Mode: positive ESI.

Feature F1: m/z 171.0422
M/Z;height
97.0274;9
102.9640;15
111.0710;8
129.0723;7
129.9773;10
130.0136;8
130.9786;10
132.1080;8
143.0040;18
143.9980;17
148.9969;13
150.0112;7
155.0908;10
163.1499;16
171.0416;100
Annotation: Tentative composition C9H8NaO2+. This ion alone may not settle the call. tR 33 s.

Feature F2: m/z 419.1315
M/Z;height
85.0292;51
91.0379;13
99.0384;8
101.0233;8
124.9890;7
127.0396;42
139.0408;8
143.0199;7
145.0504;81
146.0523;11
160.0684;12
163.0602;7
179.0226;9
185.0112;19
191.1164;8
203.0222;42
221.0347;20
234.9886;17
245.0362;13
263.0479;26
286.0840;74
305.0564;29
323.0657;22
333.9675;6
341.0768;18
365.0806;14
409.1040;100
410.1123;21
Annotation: By mass alone: 101.0233 C4H5O3+, 91.0379 C3H7O3+, 85.0292 C4H5O2+. tR 35 s.

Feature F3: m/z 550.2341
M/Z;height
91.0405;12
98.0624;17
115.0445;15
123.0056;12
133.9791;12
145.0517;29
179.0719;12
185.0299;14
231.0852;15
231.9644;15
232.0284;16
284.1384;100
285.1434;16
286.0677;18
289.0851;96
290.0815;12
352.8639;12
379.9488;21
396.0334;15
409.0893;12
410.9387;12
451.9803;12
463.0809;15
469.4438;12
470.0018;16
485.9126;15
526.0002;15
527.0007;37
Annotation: Tentative composition C20H40NO16+. This ion alone may not settle the call. Confidence 0.76. tR 37 s.
Assigned peaks: 290.0815 C18H12NO3+ | 289.0851 C19H13O3+ | 232.0284 C4H10NO10+ | 231.0852 C10H15O6+ | 185.0299 C4H9O8+

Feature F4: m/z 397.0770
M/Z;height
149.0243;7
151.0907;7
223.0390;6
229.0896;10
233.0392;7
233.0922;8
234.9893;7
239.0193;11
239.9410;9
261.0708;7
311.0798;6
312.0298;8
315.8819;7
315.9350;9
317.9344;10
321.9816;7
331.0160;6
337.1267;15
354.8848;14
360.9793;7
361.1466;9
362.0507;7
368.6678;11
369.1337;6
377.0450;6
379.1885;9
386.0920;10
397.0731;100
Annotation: Tentative composition C15H18NaO11+. This ion alone may not settle the call. tR 66 s.

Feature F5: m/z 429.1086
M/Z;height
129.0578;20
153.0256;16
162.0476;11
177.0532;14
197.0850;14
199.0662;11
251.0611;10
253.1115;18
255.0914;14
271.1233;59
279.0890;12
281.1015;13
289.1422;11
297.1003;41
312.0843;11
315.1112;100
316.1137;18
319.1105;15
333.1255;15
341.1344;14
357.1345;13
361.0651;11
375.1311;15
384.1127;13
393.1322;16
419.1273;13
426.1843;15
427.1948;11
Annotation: Losses from the precursor: HCl to 393.1322. tR 113 s.

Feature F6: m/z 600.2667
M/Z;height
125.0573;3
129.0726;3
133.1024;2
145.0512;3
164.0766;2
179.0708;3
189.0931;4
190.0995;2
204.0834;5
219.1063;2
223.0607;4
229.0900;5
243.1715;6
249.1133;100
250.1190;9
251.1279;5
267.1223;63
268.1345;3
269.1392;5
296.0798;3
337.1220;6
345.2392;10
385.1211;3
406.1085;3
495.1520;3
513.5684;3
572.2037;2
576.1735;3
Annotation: Tentatively Lyoniresinol 9'-glucoside, COc1cc(C2c3c(cc(OC)c(O)c3OC)CC(CO)C2COC2OC(CO)C(O)C(O)C2O)cc(OC)c1O or a related isomer (C28H38O13, [M+NH4]+). Class: Lignan glycosides. Confidence 0.54. tR 129 s.
Assigned peaks: 345.2392 C22H33O3+ | 269.1392 C14H21O5+ | 267.1223 C14H19O5+ | 251.1279 C14H19O4+ | 249.1133 C14H17O4+ | 229.0900 C7H17O8+
Ranked candidates for C28H38O13 [M+NH4]+: Lyoniresinol 9'-glucoside, COc1cc(C2c3c(cc(OC)c(O)c3OC)CC(CO)C2COC2OC(CO)C(O)C(O)C2O)cc(OC)c1O: 0.54 | Lyoniresinol 9-glucoside, COc1cc(C2c3c(cc(OC)c(O)c3OC)CC(COC3OC(CO)C(O)C(O)C3O)C2CO)cc(OC)c1O: 0.17 | not listed: 0.29

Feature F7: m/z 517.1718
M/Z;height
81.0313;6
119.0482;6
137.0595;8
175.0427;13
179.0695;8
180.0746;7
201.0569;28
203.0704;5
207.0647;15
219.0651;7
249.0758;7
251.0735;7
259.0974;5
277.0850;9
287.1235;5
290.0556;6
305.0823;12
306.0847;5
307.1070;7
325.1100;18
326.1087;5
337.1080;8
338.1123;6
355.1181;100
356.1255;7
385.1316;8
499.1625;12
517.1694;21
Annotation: Tentative composition C26H29O11+. Confidence 0.60. tR 163 s.
Assigned peaks: 517.1694 C26H29O11+ precursor | 499.1625 C26H27O10+ | 355.1181 C20H19O6+ | 337.1080 C20H17O5+ | 325.1100 C12H21O10+ | 305.0823 C19H13O4+ | 277.0850 C18H13O3+ | 259.0974 C15H15O4+ | 251.0735 C9H15O8+ | 249.0758 C13H13O5+ | 219.0651 C12H11O4+ | 207.0647 C11H11O4+ | 203.0704 C12H11O3+ | 179.0695 C10H11O3+ | 137.0595 C8H9O2+ | 119.0482 C8H7O+

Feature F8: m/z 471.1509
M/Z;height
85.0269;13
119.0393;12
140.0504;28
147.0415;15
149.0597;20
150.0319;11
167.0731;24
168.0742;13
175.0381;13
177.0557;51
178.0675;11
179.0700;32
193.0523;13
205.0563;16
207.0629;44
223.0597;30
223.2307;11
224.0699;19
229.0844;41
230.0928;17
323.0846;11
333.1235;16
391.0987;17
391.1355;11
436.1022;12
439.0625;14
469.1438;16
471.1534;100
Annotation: Tentative composition C21H27O12+. This scan alone may not settle the call. tR 195 s.

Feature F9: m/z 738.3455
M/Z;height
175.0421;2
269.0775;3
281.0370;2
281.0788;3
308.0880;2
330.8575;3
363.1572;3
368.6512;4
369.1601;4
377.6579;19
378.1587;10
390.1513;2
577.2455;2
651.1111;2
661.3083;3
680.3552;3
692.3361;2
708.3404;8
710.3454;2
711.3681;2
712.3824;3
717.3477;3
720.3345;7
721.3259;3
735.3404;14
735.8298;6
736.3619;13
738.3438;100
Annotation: Losses from the precursor: H2O to 720.3345, CO to 710.3454, CH2O2 to 692.3361. tR 215 s.

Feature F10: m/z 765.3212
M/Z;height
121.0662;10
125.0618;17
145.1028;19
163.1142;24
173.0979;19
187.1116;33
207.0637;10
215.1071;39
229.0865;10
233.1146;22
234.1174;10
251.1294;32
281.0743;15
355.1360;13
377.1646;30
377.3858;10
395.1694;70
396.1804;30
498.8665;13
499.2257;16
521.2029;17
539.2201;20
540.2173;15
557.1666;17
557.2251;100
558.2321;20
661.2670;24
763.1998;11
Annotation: Tentative composition C34H53O19+. Confidence 0.79. tR 217 s.
Assigned peaks: 661.2670 C30H45O16+ | 557.1666 C21H33O17+ | 539.2201 C19H39O17+ | 521.2029 C19H37O16+ | 395.1694 C20H27O8+ | 377.1646 C13H29O12+ | 355.1360 C17H23O8+ | 251.1294 C14H19O4+ | 229.0865 C14H13O3+ | 215.1071 C14H15O2+ | 207.0637 C11H11O4+ | 187.1116 C13H15O+

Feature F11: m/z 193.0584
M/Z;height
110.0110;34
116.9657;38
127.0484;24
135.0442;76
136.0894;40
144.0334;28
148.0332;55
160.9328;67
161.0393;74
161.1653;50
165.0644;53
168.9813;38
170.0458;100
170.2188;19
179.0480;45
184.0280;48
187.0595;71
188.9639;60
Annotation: Losses from the precursor: CO to 165.0644. tR 227 s.

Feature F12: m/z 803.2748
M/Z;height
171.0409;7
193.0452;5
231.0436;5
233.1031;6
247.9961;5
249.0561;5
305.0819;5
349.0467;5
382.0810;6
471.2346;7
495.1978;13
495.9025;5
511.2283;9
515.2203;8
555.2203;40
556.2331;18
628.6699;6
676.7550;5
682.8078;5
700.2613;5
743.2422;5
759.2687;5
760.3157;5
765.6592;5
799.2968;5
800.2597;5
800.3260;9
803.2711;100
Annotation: Tentative composition C37H48NaO18+. This scan alone may not settle the call. Confidence 0.80. tR 272 s.
Assigned peaks: 803.2711 C37H48NaO18+ precursor | 515.2203 C26H36NaO9+ | 233.1031 C10H17O6+ | 193.0452 C8H10NaO4+ | 171.0409 C9H8NaO2+

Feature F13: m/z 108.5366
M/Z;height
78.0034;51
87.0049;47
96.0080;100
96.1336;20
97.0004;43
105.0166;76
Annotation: Unassigned. tR 274 s.

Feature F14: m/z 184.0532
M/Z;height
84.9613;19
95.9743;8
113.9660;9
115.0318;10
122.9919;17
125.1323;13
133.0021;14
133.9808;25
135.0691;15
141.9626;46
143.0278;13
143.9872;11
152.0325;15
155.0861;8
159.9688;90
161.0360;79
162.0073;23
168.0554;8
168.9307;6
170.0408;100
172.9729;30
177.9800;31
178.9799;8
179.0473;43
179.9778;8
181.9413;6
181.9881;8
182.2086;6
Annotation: Unassigned. tR 275 s.

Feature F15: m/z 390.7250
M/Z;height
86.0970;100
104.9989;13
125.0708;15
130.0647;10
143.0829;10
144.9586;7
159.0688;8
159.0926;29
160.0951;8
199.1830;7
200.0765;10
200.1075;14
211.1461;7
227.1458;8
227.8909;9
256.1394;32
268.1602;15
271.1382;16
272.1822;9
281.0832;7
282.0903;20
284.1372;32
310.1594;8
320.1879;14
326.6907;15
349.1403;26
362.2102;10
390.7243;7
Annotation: By mass alone: 130.0647 C9H8N+, 86.0970 C5H12N+. tR 282 s.

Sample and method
Sample origin: Citrus sinensis
Mass spectrometer: maXis 4G
Preparation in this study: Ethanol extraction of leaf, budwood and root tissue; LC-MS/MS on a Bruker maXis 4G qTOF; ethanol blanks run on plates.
Disease rating: 1
Extract: ethanol
Material: Budwood
Setting: orchard grove
Genotype: rootstock Swingle
Strain: Hamlin scion
Title: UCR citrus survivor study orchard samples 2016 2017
